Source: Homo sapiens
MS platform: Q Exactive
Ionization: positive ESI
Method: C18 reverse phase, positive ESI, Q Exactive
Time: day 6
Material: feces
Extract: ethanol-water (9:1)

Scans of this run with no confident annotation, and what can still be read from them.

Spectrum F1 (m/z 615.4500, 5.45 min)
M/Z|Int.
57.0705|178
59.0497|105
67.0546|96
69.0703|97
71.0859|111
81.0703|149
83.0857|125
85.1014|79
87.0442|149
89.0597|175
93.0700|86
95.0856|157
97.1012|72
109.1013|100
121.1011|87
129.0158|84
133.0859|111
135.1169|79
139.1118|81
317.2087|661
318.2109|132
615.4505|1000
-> Small ions: 135.1169 C10H15+, 121.1011 C9H13+, 109.1013 C8H13+, 97.1012 C7H13+, 95.0856 C7H11+, 93.0700 C7H9+, 89.0597 C4H9O2+, 87.0442 C4H7O2+, 85.1014 C6H13+, 83.0857 C6H11+, 81.0703 C6H9+, 71.0859 C5H11+, 69.0703 C5H9+, 67.0546 C5H7+, 59.0497 C3H7O+, 57.0705 C4H9+.

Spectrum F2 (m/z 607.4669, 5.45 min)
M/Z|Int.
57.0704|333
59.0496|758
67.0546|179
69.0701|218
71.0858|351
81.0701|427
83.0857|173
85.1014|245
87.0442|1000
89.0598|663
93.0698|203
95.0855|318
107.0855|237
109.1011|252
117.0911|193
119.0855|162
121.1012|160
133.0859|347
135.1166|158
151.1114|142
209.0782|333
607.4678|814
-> Small ions: 135.1166 C10H15+, 121.1012 C9H13+, 119.0855 C9H11+, 109.1011 C8H13+, 107.0855 C8H11+, 95.0855 C7H11+, 93.0698 C7H9+, 89.0598 C4H9O2+, 87.0442 C4H7O2+, 85.1014 C6H13+, 83.0857 C6H11+, 81.0701 C6H9+, 71.0858 C5H11+, 69.0701 C5H9+, 67.0546 C5H7+, 59.0496 C3H7O+, 57.0704 C4H9+.

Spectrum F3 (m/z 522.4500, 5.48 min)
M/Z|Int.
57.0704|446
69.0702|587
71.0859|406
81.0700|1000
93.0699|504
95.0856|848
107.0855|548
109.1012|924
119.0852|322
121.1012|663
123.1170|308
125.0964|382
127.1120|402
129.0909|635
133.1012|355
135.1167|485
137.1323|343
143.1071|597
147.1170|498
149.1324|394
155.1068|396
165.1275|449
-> Ranked ion formulas (unconfirmed): C32H60NO4+ 0.75. If C32H60NO4+: fragments: 165.1275 C11H17O+, 155.1068 C9H15O2+, 149.1324 C11H17+, 147.1170 C11H15+, 143.1071 C8H15O2+, 137.1323 C10H17+, 135.1167 C10H15+, 133.1012 C10H13+, 129.0909 C7H13O2+, 127.1120 C8H15O+, 125.0964 C8H13O+, 123.1170 C9H15+, 121.1012 C9H13+, 119.0852 C9H11+, 109.1012 C8H13+, 107.0855 C8H11+, 95.0856 C7H11+, 93.0699 C7H9+, 81.0700 C6H9+, 71.0859 C5H11+, 69.0702 C5H9+, 57.0704 C4H9+.
